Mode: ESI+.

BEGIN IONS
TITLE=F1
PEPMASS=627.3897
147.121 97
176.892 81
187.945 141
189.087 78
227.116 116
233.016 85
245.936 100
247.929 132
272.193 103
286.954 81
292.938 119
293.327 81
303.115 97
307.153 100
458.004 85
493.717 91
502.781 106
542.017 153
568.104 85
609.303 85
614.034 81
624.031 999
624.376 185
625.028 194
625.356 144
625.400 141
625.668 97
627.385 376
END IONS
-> Tentative composition C35H56NaO8+. This scan alone may not settle the call. Some main peaks are unassigned, so the spectrum may be mixed. Retention 5.8 min.

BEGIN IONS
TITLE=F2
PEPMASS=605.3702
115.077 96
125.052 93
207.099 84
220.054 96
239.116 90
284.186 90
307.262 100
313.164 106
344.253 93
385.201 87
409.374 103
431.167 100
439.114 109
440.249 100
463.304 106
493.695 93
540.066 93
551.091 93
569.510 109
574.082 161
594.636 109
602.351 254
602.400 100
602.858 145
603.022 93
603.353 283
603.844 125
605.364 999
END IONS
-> Tentative composition C34H53O9+. This scan alone may not settle the call. Retention 5.8 min.

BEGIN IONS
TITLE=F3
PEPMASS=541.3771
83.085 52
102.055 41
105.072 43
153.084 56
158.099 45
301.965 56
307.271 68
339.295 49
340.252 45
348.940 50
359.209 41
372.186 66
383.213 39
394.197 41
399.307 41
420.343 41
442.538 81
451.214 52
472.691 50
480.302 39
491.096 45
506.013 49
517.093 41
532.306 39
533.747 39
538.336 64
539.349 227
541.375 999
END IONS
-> By mass alone: 102.055 C4H8NO2+, 83.085 C6H11+. Retention 6.1 min.

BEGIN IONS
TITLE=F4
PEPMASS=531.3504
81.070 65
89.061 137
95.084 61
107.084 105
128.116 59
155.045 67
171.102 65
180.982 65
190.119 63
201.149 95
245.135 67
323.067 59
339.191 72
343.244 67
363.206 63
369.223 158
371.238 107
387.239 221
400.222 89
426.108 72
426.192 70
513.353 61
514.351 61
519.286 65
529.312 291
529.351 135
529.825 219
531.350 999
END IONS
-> The ion is C26H52NaO9+. This ion alone may not settle the call. Retention 6.1 min.

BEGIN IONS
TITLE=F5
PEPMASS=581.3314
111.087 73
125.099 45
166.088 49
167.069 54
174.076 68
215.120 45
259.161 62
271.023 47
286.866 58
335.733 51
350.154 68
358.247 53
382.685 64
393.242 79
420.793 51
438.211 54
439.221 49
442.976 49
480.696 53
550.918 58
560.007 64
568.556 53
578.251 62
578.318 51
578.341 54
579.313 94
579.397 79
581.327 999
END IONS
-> Tentative composition C29H50NaO10+. This scan alone may not settle the call. Retention 6.1 min.

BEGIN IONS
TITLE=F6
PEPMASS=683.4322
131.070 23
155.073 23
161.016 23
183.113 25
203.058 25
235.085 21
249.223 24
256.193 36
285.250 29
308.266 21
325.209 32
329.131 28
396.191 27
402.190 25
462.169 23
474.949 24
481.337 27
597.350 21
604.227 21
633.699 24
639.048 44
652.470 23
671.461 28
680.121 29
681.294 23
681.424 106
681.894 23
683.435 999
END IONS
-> Tentative composition C35H64NaO11+. This ion alone may not settle the call. Retention 6.2 min.

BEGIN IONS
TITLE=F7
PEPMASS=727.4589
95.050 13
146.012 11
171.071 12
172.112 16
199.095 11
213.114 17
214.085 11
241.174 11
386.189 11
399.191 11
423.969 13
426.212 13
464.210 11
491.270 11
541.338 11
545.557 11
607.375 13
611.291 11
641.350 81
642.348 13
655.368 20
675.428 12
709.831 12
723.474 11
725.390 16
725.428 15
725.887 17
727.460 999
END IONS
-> Tentative composition C39H67O12+. This scan alone may not settle the call. Retention 6.2 min.

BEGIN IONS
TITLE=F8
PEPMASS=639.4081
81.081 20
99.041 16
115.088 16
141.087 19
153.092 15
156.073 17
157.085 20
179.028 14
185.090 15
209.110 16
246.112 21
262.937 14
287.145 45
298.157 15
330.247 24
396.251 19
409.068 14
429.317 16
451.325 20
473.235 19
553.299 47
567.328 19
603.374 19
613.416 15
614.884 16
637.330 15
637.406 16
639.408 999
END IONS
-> Tentative composition C35H59O10+. This scan alone may not settle the call. Retention 6.2 min.

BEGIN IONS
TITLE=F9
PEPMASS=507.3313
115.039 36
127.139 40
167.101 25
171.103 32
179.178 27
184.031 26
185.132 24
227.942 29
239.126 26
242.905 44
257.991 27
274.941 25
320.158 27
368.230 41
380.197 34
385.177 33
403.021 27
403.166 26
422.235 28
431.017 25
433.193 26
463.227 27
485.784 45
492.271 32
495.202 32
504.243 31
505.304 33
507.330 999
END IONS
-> Tentative composition C29H47O7+. This scan alone may not settle the call. Retention 6.2 min.

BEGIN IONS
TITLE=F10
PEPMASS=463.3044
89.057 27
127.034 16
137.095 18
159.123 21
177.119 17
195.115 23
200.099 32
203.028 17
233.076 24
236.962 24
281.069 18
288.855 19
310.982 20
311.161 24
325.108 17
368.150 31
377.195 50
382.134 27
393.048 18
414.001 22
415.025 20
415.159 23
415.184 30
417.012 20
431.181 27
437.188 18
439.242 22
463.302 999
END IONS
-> Tentative composition C25H44NaO6+. This ion alone may not settle the call. Retention 6.2 min.

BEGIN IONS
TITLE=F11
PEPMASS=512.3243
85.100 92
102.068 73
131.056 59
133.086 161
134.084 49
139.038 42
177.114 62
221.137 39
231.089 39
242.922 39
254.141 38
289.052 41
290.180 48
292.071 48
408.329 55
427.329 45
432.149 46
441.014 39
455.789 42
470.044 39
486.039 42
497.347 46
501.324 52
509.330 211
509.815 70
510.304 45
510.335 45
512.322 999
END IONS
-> By mass alone: 133.086 C6H13O3+, 85.100 C6H13+. Retention 6.3 min.

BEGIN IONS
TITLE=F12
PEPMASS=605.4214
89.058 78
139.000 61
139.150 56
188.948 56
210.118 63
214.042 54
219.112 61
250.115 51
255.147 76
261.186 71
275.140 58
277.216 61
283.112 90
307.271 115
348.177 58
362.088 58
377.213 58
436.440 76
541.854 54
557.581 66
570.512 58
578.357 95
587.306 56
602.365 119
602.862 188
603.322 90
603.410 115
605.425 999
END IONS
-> Tentative composition C30H62NaO10+. This scan alone may not settle the call. Retention 6.3 min.

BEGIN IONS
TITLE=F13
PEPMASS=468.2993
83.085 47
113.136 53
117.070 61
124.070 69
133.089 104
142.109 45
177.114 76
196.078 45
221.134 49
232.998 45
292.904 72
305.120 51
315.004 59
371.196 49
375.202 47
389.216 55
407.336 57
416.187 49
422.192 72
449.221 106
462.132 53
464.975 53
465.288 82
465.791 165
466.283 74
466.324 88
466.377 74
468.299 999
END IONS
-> By mass alone: 117.070 C9H9+. Retention 6.3 min.

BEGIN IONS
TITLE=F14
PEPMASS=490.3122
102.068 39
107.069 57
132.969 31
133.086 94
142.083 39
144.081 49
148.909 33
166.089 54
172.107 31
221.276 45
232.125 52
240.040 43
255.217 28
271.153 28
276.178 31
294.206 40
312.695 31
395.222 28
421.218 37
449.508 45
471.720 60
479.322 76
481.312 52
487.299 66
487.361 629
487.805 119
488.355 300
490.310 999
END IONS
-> By mass alone: 144.081 C10H10N+, 133.086 C6H13O3+, 107.069 C4H11O3+. Retention 6.3 min.

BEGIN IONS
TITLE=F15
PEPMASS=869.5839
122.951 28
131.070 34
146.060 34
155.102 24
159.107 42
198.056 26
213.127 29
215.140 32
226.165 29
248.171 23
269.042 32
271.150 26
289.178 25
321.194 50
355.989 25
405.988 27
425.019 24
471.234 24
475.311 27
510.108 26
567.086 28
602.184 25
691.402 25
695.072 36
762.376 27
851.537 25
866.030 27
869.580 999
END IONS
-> Tentative composition C42H86NaO16+. This ion alone may not settle the call. Retention 6.3 min.

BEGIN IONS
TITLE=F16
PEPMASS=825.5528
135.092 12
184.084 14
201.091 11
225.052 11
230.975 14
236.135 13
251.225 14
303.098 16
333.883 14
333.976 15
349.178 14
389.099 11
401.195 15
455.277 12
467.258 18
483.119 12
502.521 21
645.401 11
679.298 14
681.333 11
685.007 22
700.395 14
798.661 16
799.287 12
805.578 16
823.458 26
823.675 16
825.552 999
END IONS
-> Tentative composition C40H82NaO15+. This ion alone may not settle the call. Retention 6.3 min.

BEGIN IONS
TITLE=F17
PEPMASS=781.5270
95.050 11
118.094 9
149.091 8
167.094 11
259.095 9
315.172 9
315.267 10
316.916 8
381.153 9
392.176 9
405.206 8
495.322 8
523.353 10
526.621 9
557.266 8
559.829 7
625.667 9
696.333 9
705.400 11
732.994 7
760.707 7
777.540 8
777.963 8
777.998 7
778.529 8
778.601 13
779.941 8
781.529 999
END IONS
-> Tentative composition C38H78NaO14+. This ion alone may not settle the call. Retention 6.4 min.

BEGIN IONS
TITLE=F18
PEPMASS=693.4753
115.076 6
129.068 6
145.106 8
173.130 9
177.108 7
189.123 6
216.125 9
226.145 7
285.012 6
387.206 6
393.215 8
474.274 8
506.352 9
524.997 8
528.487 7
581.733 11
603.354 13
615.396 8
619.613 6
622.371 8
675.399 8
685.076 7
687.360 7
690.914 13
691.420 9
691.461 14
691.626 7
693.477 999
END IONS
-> Tentative composition C34H70NaO12+. This ion alone may not settle the call. Retention 6.4 min.

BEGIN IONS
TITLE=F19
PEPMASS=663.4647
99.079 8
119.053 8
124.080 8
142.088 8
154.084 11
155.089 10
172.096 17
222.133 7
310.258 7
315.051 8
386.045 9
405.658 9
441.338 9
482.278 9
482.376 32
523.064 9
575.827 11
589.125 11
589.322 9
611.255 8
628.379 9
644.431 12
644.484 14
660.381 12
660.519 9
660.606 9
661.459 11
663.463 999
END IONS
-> The ion is C33H68NaO11+. This ion alone may not settle the call. Retention 6.4 min.
